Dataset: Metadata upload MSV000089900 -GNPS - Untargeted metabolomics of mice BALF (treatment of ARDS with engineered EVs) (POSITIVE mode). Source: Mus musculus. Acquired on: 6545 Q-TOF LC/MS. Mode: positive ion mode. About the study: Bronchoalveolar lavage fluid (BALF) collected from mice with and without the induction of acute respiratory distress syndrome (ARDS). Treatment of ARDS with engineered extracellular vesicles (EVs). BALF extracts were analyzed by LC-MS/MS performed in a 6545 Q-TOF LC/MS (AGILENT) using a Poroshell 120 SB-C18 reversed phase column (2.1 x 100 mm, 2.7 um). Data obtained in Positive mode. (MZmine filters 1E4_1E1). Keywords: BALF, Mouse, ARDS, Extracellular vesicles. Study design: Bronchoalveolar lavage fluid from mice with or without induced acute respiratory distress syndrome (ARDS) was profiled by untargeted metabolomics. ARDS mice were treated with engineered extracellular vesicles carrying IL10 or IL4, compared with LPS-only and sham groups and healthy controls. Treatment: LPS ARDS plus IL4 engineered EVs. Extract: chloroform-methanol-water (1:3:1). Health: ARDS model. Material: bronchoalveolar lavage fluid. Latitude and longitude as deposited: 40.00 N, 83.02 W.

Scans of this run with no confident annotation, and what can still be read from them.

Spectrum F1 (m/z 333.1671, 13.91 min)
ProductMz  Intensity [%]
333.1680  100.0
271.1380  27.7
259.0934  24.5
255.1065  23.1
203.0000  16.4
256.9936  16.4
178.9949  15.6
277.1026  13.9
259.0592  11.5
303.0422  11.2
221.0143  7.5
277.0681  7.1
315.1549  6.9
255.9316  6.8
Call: Losses from the precursor: H2O to 315.1549, C4H8 to 277.1026.

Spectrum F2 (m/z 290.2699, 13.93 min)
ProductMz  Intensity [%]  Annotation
290.2701  100.0  C16H36NO3+ (precursor)
242.2484  42.1  C15H32NO+
122.0828  19.1
74.0602  18.1  C3H8NO+
88.0749  6.0  C4H10NO+
56.0494  5.3  C3H6N+
58.0645  5.2  C3H8N+
118.0858  4.4  C5H12NO2+
71.0864  3.2  C5H11+
228.2327  3.0  C14H30NO+
60.0440  2.6  C2H6NO+
57.0695  2.5  C4H9+
272.2575  2.5  C16H34NO2+
244.0798  2.2
Call: Ion C16H36NO3+, likely [M+H]+ of C16H35NO3; structure open. Class: Organonitrogen compounds.
Chance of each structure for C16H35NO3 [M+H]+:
  49% N,N-bis(2-hydroxyethyl)dodecan-1-amine oxide, CCCCCCCCCCCC[N+]([O-])(CCO)CCO
  51% none of these

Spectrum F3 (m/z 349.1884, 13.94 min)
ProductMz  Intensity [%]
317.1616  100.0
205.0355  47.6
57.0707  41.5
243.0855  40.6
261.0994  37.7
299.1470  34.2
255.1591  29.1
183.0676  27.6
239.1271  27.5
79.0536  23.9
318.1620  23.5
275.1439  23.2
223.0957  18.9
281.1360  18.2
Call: Losses from the precursor: CH4O to 317.1616.

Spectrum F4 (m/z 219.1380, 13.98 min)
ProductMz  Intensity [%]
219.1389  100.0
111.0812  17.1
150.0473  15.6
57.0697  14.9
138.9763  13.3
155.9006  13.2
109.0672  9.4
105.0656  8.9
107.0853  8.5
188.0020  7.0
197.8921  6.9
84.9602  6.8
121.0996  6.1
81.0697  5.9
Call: Ion formula probably C14H19O2+.

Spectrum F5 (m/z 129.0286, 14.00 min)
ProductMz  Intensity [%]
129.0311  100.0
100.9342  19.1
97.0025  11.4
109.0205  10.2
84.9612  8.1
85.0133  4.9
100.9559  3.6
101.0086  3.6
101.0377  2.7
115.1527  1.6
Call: Reads as inorganic or metal-containing ion.

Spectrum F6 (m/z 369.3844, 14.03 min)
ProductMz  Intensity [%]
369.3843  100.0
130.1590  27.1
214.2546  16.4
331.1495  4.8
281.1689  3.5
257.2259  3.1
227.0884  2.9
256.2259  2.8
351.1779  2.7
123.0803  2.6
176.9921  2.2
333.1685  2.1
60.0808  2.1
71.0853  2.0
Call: Ion formula probably C23H49N2O+.

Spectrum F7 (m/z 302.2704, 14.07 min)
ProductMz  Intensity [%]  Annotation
302.2695  100.0  C17H36NO3+ (precursor)
242.2490  70.1  C15H32NO+
241.2361  11.5
88.0757  10.3  C4H10NO+
267.1937  7.2
239.2012  6.3  C15H27O2+
83.0853  3.4  C6H11+
203.1777  3.0
Call: Ion C17H36NO3+, likely [M+H]+ of C17H35NO3; structure open. A better scan would help confirm this.

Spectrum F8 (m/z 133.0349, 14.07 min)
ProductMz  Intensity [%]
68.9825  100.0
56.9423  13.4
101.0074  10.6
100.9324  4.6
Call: Reads as magnesium adduct ion (MgC3H9O4+).

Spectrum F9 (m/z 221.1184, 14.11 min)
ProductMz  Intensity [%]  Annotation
105.0336  100.0  C7H5O+
57.0337  44.6  C3H5O+
84.9594  22.4
163.0746  19.4  C10H11O2+
159.1504  16.8
77.0408  15.8
156.9629  9.7
203.0532  8.9
90.9755  8.7
106.0656  7.6
176.9467  7.3
114.9483  7.1
159.1113  6.5
159.0776  6.4
Call: Ion formula probably C13H17O3+. A better scan would help confirm this.

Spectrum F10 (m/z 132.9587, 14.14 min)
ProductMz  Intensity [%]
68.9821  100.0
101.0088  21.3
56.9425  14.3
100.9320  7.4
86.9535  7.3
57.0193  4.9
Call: Reads as inorganic or metal-containing ion.

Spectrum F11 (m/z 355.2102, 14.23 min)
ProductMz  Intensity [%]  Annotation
323.1827  100.0  C16H28NaO5+
337.1994  15.6  C17H30NaO5+
355.2063  15.5  C17H32NaO6+ (precursor)
107.0707  11.8  C4H11O3+
314.9457  10.6
89.0615  9.6
57.0698  9.4  C4H9+
319.1026  7.6
71.0863  7.6  C5H11+
239.1267  7.4  C11H20NaO4+
336.9275  6.0
323.2273  5.5
243.9902  5.5
135.1143  5.5
Call: Ion formula probably C17H32NaO6+.

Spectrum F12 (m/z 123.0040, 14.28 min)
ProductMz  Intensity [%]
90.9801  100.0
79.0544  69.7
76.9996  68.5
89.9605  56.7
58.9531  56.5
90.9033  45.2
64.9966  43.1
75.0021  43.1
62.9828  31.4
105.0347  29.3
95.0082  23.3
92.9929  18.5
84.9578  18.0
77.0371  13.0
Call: Reads as inorganic or metal-containing ion. A better scan would help confirm this.

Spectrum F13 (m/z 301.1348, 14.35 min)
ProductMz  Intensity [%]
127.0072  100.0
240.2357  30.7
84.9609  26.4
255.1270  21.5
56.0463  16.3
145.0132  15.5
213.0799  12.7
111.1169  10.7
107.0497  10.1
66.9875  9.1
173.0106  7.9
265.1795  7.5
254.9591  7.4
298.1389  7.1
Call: No annotation.

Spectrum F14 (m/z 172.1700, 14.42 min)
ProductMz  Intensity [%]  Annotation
172.1701  100.0  C10H22NO+ (precursor)
88.0747  30.6  C4H10NO+
57.0696  27.3  C4H9+
74.0617  24.8
102.0914  21.4  C5H12NO+
85.1018  16.4  C6H13+
71.0839  11.5
69.0702  10.2  C5H9+
71.0468  9.1
86.0979  7.0
83.0523  6.2
68.9837  6.0
60.0418  5.2
Call: Ion C10H22NO+, likely [M+H]+ of C10H21NO; structure open. A better scan would help confirm this.
Chance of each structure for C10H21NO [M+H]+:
  30% Decanamide, CCCCCCCCCC(N)=O
  70% none of these

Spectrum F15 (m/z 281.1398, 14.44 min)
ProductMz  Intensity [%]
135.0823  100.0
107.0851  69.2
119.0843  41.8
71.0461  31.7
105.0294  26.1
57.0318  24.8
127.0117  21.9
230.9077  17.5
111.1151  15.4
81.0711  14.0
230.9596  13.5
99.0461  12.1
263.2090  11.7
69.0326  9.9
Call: Ion C15H21O5+, likely [M+H]+ of C15H20O5; structure open. Much of the strong signal is not assigned to this ion.

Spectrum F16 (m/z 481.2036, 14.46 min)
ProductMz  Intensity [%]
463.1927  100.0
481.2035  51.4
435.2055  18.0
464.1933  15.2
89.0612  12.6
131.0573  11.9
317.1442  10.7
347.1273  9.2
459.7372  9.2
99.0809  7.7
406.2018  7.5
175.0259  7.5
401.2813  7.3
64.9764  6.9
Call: Losses from the precursor: H2O to 463.1927.

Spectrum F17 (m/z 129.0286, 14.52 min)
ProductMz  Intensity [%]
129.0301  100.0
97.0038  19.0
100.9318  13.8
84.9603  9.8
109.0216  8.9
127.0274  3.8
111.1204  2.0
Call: Reads as inorganic or metal-containing ion. A better scan would help confirm this.

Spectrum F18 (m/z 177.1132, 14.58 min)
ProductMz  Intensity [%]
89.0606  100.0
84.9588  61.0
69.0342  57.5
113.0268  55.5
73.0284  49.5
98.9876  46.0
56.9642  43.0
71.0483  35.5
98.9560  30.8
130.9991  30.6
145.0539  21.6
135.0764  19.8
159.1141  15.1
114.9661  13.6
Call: Ion formula probably C8H17O4+. Much of the strong signal is not assigned to this ion.

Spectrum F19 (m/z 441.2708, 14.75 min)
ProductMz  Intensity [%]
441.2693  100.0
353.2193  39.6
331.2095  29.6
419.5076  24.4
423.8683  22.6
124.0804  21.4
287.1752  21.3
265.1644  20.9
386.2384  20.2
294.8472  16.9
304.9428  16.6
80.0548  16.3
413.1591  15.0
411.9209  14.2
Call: Ion formula probably C20H41O10+.

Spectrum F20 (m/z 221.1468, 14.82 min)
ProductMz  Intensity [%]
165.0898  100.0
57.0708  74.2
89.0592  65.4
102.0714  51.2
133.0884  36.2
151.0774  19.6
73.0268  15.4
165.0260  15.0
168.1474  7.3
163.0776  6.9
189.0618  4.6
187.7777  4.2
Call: Not annotated.

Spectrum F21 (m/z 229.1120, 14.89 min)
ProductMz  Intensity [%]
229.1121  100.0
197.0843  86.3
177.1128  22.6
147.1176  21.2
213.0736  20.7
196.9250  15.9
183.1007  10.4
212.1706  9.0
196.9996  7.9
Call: Losses from the precursor: CH4O to 197.0843.

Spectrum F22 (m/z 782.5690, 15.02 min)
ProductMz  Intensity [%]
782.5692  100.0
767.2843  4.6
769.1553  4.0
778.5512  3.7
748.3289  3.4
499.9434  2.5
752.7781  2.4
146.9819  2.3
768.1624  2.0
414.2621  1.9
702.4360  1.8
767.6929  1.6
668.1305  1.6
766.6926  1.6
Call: Ion formula probably C42H82NNaO8P+.

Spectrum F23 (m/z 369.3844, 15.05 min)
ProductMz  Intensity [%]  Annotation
369.3857  100.0  C23H49N2O+ (precursor)
214.2533  23.9  C14H32N+
130.1594  18.5  C8H20N+
57.0696  5.1  C4H9+
342.1446  1.9
85.0978  1.7
61.0825  1.6
323.2204  1.5
85.0238  1.4
71.0841  1.4
337.2341  1.3
131.1634  1.3
320.6844  1.2
281.2859  1.2  C19H37O+
Call: Ion formula probably C23H49N2O+. A better scan would help confirm this.

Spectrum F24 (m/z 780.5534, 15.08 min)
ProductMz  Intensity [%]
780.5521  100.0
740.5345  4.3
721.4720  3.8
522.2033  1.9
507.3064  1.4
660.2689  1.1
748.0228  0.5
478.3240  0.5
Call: A weak lead: PC 34:2, C42H80NO8P, [M+Na]+.

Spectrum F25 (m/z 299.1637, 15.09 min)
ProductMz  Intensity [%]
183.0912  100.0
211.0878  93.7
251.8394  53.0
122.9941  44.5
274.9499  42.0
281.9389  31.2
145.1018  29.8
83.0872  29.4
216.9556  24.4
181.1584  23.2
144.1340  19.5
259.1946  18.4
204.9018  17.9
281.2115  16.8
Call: Ion formula probably C17H24NaO3+. This ion alone may not settle the call. Much of the strong signal is not assigned to this ion.

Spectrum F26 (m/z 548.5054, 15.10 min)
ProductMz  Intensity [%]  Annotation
149.0602  100.0  C9H9O2+
107.0499  97.0  C7H7O+
167.0688  55.4
419.3517  18.3  C27H47O3+
57.0692  16.5  C4H9+
163.1096  12.6
179.1012  10.6
243.1202  8.4
515.0947  8.4
193.1124  7.7
89.0595  6.1
166.0874  6.1  C9H12NO2+
211.2423  6.0  C15H31+
499.0225  6.0
Call: [M+NH4]+ of C35H62O3; probably Irganox 1076, CCCCCCCCCCCCCCCCCCOC(=O)CCc1cc(C(C)(C)C)c(O)c(C(C)(C)C)c1 or a near isomer.
Chance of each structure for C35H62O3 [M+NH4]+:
  35% Irganox 1076, CCCCCCCCCCCCCCCCCCOC(=O)CCc1cc(C(C)(C)C)c(O)c(C(C)(C)C)c1
  5% octadecyl 3-(2,3-ditert-butyl-4-hydroxyphenyl)propanoate, CCCCCCCCCCCCCCCCCCOC(=O)CCc1ccc(O)c(C(C)(C)C)c1C(C)(C)C
  60% none of these

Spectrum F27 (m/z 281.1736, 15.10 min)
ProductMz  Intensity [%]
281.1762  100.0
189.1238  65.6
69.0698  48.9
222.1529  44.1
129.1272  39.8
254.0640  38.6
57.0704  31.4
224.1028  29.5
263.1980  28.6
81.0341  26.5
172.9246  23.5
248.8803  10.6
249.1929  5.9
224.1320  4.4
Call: Unassigned.

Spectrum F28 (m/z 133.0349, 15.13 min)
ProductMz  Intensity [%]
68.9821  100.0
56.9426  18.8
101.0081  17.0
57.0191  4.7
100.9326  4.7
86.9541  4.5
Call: Reads as magnesium adduct ion (MgC3H9O4+).

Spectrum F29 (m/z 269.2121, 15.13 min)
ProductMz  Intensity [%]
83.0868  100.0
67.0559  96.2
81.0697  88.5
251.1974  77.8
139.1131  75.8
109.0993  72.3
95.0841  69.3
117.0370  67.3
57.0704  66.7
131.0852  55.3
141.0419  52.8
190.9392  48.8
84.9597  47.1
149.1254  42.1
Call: Composition C16H29O3+; not identified further. A better scan would help confirm this. Much of the strong signal is not assigned to this ion.
